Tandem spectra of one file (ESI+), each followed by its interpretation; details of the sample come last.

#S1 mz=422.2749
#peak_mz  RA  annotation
217.1433  100  C11H21O4+
245.1382  97  C12H21O5+
387.2377  92  C20H35O7+ loss of H2O + NH3
189.1121  81  C9H17O4+
125.0960  74
97.1012  47  C7H13+
227.1275  37  C12H19O4+
369.2271  23  C20H33O6+ loss of 2 H2O + NH3
107.0855  19  C8H11+
83.0845  14  C6H11+
143.1066  13  C8H15O2+
171.1014  12  C9H15O3+
123.0416  12
388.2412  12
153.0910  10  C9H13O2+
55.0538  9  C4H7+
246.1417  9
81.0689  8  C6H9+
67.0534  7  C5H7+
218.1466  7
79.0533  7  C6H7+
135.0805  6  C9H11O+
99.0441  5  C5H7O2+
111.0804  5  C7H11O+
109.1014  5  C8H13+
190.1157  5
123.0803  5  C8H11O+
109.0648  5  C7H9O+
137.0597  4  C8H9O2+
370.2308  4
95.0854  4
93.0698  4
85.0637  4
228.1304  4
199.1323  4
69.0327  4
-> Tentative composition C20H40NO8+. Retention 277 s.

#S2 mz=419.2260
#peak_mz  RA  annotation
227.1277  100  C12H19O4+
401.2172  94  C20H33O8+ loss of H2O
213.1121  87  C11H17O4+
189.1122  54  C9H17O4+
125.0961  54
167.0702  52  C9H11O3+
175.0965  52  C8H15O4+
83.0855  51  C6H11+
245.1381  45  C12H21O5+
231.1223  40  C11H19O5+
111.0804  33  C7H11O+
383.2059  31  C20H31O7+ loss of 2 H2O
97.1012  30  C7H13+
168.0736  29
181.0495  23  C9H9O4+
330.1094  19
157.0858  18  C8H13O3+
182.0530  15
402.2207  14
107.0855  13  C8H11+
55.0545  12  C4H7+
99.0441  12  C5H7O2+
315.0865  10
228.1311  9
93.0699  9  C7H9+
173.0598  8  C11H9O2+
139.0755  8  C8H11O2+
153.0910  8  C9H13O2+
59.0494  8  C3H7O+
388.1479  8
129.0909  8  C7H13O2+
95.0855  8  C7H11+
361.2361  8
67.0543  7  C5H7+
69.0700  7  C5H9+
135.0804  7  C9H11O+
-> Tentative composition C20H35O9+. Retention 277 s.

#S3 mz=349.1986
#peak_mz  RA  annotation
349.1985  100  C18H30NaO5+ (precursor)
173.1172  39  C9H17O3+
109.1012  11  C8H13+
155.1065  10  C9H15O2+
277.2161  9
67.0543  7  C5H7+
195.1379  6  C12H19O2+
81.0699  6  C6H9+
295.2265  5
174.1205  5
189.1122  5  C9H17O4+
125.0960  5
95.0855  4  C7H11+
93.0698  4  C7H9+
149.1326  4  C11H17+
107.0855  3  C8H11+
83.0855  3  C6H11+
213.1480  3  C12H21O3+
97.1011  3  C7H13+
267.1200  3  C12H20NaO5+ loss of C6H10
99.0804  3  C6H11O+
331.1888  3
119.0855  3  C9H11+
278.2191  3
249.1095  3  C12H18NaO4+
175.0729  3  C9H12NaO2+
151.1116  3  C10H15O+
121.1011  3
135.1167  2  C10H15+
71.0856  2  C5H11+
133.1010  2  C10H13+
137.0960  2  C9H13O+
135.0803  2  C9H11O+
99.0441  2  C5H7O2+
296.2301  2
85.0647  2  C5H9O+
-> Tentative composition C18H30NaO5+. Retention 277 s.

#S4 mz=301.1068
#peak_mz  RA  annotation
301.1069  100  C17H17O5+ (precursor)
261.1096  23
241.0858  17  C15H13O3+ loss of C2H4O2
181.0648  14  C13H9O+
213.0910  13  C14H13O2+ loss of C3H4O3
195.0805  7  C14H11O+
119.0492  7  C8H7O+
223.0752  6  C15H11O2+ loss of C2H6O3
226.0627  6  C14H10O3+•
91.0542  6  C7H7+
269.0805  5  C16H13O4+ loss of CH4O
209.0596  5  C14H9O2+ loss of C3H8O3
153.0698  5  C12H9+
198.0674  5  C13H10O2+•
251.0705  4  C16H11O3+ loss of CH6O2
183.0805  4  C13H11O+
211.0751  4  C14H11O2+ loss of C3H6O3
137.0598  4  C8H9O2+
165.0701  4  C13H9+
95.0855  3  C7H11+
258.0885  3  C15H14O4+•
273.1120  3  C16H17O4+ loss of CO
208.0521  3  C14H8O2+•
242.0922  3
121.0647  3  C8H9O+
167.0855  3  C13H11+
272.1041  3  C16H16O4+•
107.0490  3  C7H7O+
149.0599  3  C9H9O2+
107.0856  2  C8H11+
286.0832  2
93.0697  2  C7H9+
99.0441  2  C5H7O2+
95.0491  2  C6H7O+
182.0719  2
81.0699  2  C6H9+
-> Likely formula C17H16O5 ([M+H]+, ion C17H17O5+). Retention 278 s.

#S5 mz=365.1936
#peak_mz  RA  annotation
365.1922  100  C18H30NaO6+ (precursor)
123.0417  23  C5H8NaO2+
166.0965  12
223.0943  12  C10H16NaO4+
265.1407  10  C13H22NaO4+
80.0233  10
167.0701  9  C9H11O3+
249.1463  8  C13H22NaO3+
347.1839  8
99.0441  7  C5H7O2+
143.1067  7  C8H15O2+
109.0637  7
107.0855  7  C8H11+
125.0961  7
165.0900  7  C10H13O2+
168.0735  6
123.0803  6  C8H11O+
95.0854  6  C7H11+
347.2215  5
127.1120  5  C8H15O+
95.0492  5  C6H7O+
81.0700  5  C6H9+
233.1151  4  C12H18NaO3+
93.0700  4  C7H9+
71.0492  4  C4H7O+
181.0846  4
149.0960  4  C10H13O+
109.1010  4  C8H13+
135.0803  4  C9H11O+
85.0649  4  C5H9O+
195.1007  4  C11H15O3+
99.0805  4  C6H11O+
155.1066  4  C9H15O2+
121.1012  4
153.0911  4  C9H13O2+
97.0647  4  C6H9O+
-> Tentative composition C18H30NaO6+. A better scan would help confirm this. Retention 281 s.

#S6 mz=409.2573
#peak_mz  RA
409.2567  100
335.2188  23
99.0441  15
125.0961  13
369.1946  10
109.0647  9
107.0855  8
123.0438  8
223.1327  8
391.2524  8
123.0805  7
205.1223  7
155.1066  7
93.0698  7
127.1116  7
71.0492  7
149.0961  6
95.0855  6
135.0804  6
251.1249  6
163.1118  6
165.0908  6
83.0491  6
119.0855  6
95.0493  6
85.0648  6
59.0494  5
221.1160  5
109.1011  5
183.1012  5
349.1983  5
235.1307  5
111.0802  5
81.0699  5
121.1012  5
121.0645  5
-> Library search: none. Formula: undetermined. Fragments with one fitting formula: 165.0908 C10H13O2+, 163.1118 C11H15O+, 155.1066 C9H15O2+, 149.0961 C10H13O+, 135.0804 C9H11O+, 127.1116 C8H15O+, 123.0805 C8H11O+, 123.0438 C7H7O2+, 121.0645 C8H9O+, 119.0855 C9H11+, 111.0802 C7H11O+, 109.1011 C8H13+, 109.0647 C7H9O+, 107.0855 C8H11+, 99.0441 C5H7O2+, 95.0855 C7H11+, 95.0493 C6H7O+, 93.0698 C7H9+, 85.0648 C5H9O+, 83.0491 C5H7O+, 81.0699 C6H9+, 71.0492 C4H7O+, 59.0494 C3H7O+. Retention 281 s.

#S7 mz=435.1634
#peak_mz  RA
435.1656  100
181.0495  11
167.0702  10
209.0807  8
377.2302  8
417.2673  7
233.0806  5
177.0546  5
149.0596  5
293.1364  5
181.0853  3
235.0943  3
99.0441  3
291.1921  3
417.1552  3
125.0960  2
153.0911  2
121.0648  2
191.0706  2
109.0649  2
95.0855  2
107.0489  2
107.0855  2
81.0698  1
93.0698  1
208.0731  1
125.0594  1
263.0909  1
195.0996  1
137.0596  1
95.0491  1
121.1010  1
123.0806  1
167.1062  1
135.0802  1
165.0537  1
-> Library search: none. Ranked ion formulas (unconfirmed): C20H28NaO9+, score 0.17. Fragments with one fitting formula: 167.0702 C9H11O3+, 153.0911 C9H13O2+, 137.0596 C8H9O2+, 135.0802 C9H11O+, 125.0594 C7H9O2+, 123.0806 C8H11O+, 121.0648 C8H9O+, 109.0649 C7H9O+, 107.0855 C8H11+, 107.0489 C7H7O+, 99.0441 C5H7O2+, 95.0855 C7H11+, 95.0491 C6H7O+, 93.0698 C7H9+, 81.0698 C6H9+. Retention 283 s.

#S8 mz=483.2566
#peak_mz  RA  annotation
123.0416  100  C5H8NaO2+
483.2553  89  C23H40NaO9+ (precursor)
167.0682  18  C7H12NaO3+
267.1203  17  C12H20NaO5+
251.1252  17  C12H20NaO4+
99.0441  14  C5H7O2+
80.0233  12
137.0596  11  C8H9O2+
125.0960  8
59.0494  7  C3H7O+
107.0855  7  C8H11+
71.0491  6  C4H7O+
95.0855  6  C7H11+
138.0630  5
439.2295  5  C21H36NaO8+ loss of C2H4O
104.1070  5
93.0701  5  C7H9+
149.0961  5  C10H13O+
101.0597  5  C5H9O2+
109.0649  5  C7H9O+
184.0733  5
123.0803  5  C8H11O+
95.0491  5  C6H7O+
183.1011  5  C10H15O3+
209.1159  4
83.0491  4  C5H7O+
225.1094  4  C10H18NaO4+
124.0446  4
265.1413  4
81.0699  4
165.0901  4
121.1012  4
135.0806  4
323.1497  4
153.0911  4
111.0801  4
-> Tentative composition C23H40NaO9+. Retention 283 s.

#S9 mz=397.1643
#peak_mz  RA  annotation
245.1171  100  C15H17O3+
175.0389  60  C10H7O3+
397.1652  54  C23H25O6+ (precursor)
327.0861  34  C18H15O6+ loss of C5H10
123.0440  13  C7H7O2+
151.0390  12  C8H7O3+
163.0389  11  C9H7O3+
246.1205  10
147.0441  9  C9H7O2+
205.0495  7  C11H9O4+
165.0546  7  C9H9O3+
99.0440  4  C5H7O2+
328.0897  4
95.0854  4
107.0855  4
176.0424  4
189.0545  4
125.0961  3
177.0546  3
81.0699  3
209.1169  3
309.0758  3
233.1169  3
127.1117  2
217.0496  2
149.0959  2
109.0649  2
109.1011  2
155.1064  2
123.0804  2
121.1011  2
93.0698  2
153.0912  2
275.1283  2
71.0492  2
147.1167  2
-> Tentative composition C23H25O6+. Retention 284 s.

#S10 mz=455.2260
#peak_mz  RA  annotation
455.2246  100  C21H36NaO9+ (precursor)
211.0940  20  C9H16NaO4+
267.1201  16  C12H20NaO5+
189.1121  5  C9H17O4+
125.0960  5
245.1380  5  C12H21O5+
97.1011  3  C7H13+
83.0855  2  C6H11+
212.0972  1
268.1237  1
107.0854  1  C8H11+
171.1014  1  C9H15O3+
165.0910  1  C10H13O2+
147.0803  1  C10H11O+
93.0699  1
111.0802  1
227.1274  1
153.0909  1
135.0803  1
119.0854  1
55.0545  1
109.1012  1
67.0543  1
81.0699  1
133.1012  1
99.0440  1
123.0805  1
190.1155  1
143.1067  1
-> Tentative composition C21H36NaO9+. Retention 285 s.

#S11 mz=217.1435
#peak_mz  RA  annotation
125.0960  100
97.1012  70  C7H13+
217.1426  57  C11H21O4+ (precursor)
107.0855  32  C8H11+
153.0909  29  C9H13O2+ loss of C2H8O2
135.0804  28  C9H11O+ loss of C2H10O3
83.0855  20  C6H11+
171.1378  13  C10H19O2+ loss of CH2O2
55.0545  12  C4H7+
171.1016  9  C9H15O3+ loss of C2H6O
93.0698  9  C7H9+
189.1122  9  C9H17O4+ loss of C2H4
67.0543  7  C5H7+
79.0542  6  C6H7+
159.1167  5
69.0335  5  C4H5O+
143.1066  5  C8H15O2+ loss of C3H6O2
126.0994  5
81.0698  5  C6H9+
69.0699  3
109.1012  3
111.0803  3
98.1044  3
176.9718  2
157.1008  2
173.0827  2
117.0699  2
199.1485  2
199.1320  2
136.0840  2
83.0489  2
91.0542  1
181.1221  1
154.0941  1
108.0886  1
175.1116  1
-> Tentatively azelaic acid monoethyl ester, CCOC(=O)CCCCCCCC(=O)O (C11H20O4, [M+H]+). Retention 286 s.
Candidates for C11H20O4 [M+H]+, with the chance of each: azelaic acid monoethyl ester, CCOC(=O)CCCCCCCC(=O)O (0.55); Undecanedioic acid, O=C(O)CCCCCCCCCC(=O)O (0.03); something else (0.42)

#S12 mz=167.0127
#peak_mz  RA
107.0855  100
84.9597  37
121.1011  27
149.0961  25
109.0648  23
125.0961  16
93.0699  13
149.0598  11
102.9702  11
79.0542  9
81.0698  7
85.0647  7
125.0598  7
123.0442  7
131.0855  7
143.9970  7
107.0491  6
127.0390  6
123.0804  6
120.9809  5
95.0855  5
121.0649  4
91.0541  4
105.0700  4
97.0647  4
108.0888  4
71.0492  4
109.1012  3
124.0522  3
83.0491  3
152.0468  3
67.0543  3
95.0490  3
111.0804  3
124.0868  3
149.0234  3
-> Reads as inorganic or metal-containing ion. A better scan would help confirm this. Retention 286 s.

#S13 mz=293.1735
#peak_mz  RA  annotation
293.1728  100  C17H25O4+ (precursor)
123.0416  44
275.2004  31
99.0440  30  C5H7O2+
93.0699  25  C7H9+
95.0855  25  C7H11+
107.0855  25  C8H11+
147.1168  23  C11H15+
275.1641  23  C17H23O3+ loss of H2O
149.0960  23  C10H13O+
183.1007  21  C10H15O3+
109.0648  20  C7H9O+
123.0804  20  C8H11O+
99.0804  20  C6H11O+
119.0854  17  C9H11+
71.0492  16  C4H7O+
151.1118  16  C10H15O+
133.1012  16  C10H13+
81.0699  16  C6H9+
127.1117  15  C8H15O+
235.1306  15
177.0546  14  C10H9O3+
111.0805  14  C7H11O+
165.0907  14  C10H13O2+
125.0960  14
105.0699  14  C8H9+
121.1011  14
159.1167  13  C12H15+
71.0856  13  C5H11+
109.1011  13  C8H13+
135.0804  13  C9H11O+
155.1065  13  C9H15O2+
145.1012  12  C11H13+
137.0963  12  C9H13O+
95.0492  11  C6H7O+
177.0896  11
-> Tentative composition C17H25O4+. A better scan would help confirm this. Retention 287 s.

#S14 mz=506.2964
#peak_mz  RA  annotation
245.1382  100  C12H21O5+
227.1275  68  C12H19O4+
251.1253  54
471.2586  39  C24H39O9+ loss of H2O + NH3
125.0960  38
189.1121  31  C9H17O4+
301.1643  26  C15H25O6+
121.1012  18
163.1115  18  C11H15O+
59.0494  17  C3H7O+
107.0855  15  C8H11+
265.1417  14
97.1011  13  C7H13+
81.0699  13  C6H9+
99.0442  12  C5H7O2+
137.0595  11  C8H9O2+
93.0699  11  C7H9+
109.1012  11  C8H13+
149.0960  10  C10H13O+
83.0489  9  C5H7O+
139.1118  9  C9H15O+
109.0649  9  C7H9O+
135.1169  9  C10H15+
95.0491  9  C6H7O+
95.0854  9  C7H11+
293.1361  9
167.0694  9  C9H11O3+
153.0910  9  C9H13O2+
143.1067  9  C8H15O2+
135.0804  9  C9H11O+
123.0804  9  C8H11O+
123.0420  8
71.0491  8  C4H7O+
155.1068  8  C9H15O2+
283.1523  8
127.1116  8  C8H15O+
-> Tentative composition C24H44NO10+. A better scan would help confirm this. Retention 288 s.

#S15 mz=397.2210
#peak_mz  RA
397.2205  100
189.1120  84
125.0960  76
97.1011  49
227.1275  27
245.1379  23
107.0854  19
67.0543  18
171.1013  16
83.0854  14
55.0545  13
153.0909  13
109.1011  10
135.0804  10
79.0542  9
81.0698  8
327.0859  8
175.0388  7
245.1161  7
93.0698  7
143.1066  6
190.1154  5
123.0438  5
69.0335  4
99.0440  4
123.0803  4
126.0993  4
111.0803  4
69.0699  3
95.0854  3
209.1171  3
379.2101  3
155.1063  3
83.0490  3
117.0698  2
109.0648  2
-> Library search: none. Ranked ion formulas (unconfirmed): C21H33O7+, score 0.83. Under C21H33O7+: fragment formulas: 245.1379 C12H21O5+, 227.1275 C12H19O4+, 189.1120 C9H17O4+, 175.0388 C10H7O3+, 171.1013 C9H15O3+, 153.0909 C9H13O2+, 143.1066 C8H15O2+, 135.0804 C9H11O+, 123.0803 C8H11O+, 123.0438 C7H7O2+, 111.0803 C7H11O+, 109.1011 C8H13+, 107.0854 C8H11+, 99.0440 C5H7O2+, 97.1011 C7H13+, 93.0698 C7H9+, 83.0854 C6H11+, 81.0698 C6H9+, 79.0542 C6H7+, 69.0335 C4H5O+, 67.0543 C5H7+, 55.0545 C4H7+. Retention 290 s.

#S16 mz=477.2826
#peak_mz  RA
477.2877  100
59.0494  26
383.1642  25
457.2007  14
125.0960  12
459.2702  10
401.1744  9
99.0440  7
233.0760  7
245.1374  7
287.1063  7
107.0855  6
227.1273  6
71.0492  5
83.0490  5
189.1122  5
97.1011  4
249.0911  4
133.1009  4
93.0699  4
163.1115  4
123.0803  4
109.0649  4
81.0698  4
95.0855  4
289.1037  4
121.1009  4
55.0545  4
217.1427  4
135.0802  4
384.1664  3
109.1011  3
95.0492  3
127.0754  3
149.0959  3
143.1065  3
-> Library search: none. Formula: undetermined. Fragments with one fitting formula: 163.1115 C11H15O+, 149.0959 C10H13O+, 143.1065 C8H15O2+, 135.0802 C9H11O+, 133.1009 C10H13+, 127.0754 C7H11O2+, 123.0803 C8H11O+, 109.1011 C8H13+, 109.0649 C7H9O+, 107.0855 C8H11+, 99.0440 C5H7O2+, 97.1011 C7H13+, 95.0855 C7H11+, 95.0492 C6H7O+, 93.0699 C7H9+, 83.0490 C5H7O+, 81.0698 C6H9+, 71.0492 C4H7O+, 59.0494 C3H7O+, 55.0545 C4H7+. Retention 290 s.

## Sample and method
Source given for the study: built environment
Mass spectrometer: Q Exactive
Method: C18 positive ESI Q Exactive Plus
Extract: 50% ethanol
Dataset: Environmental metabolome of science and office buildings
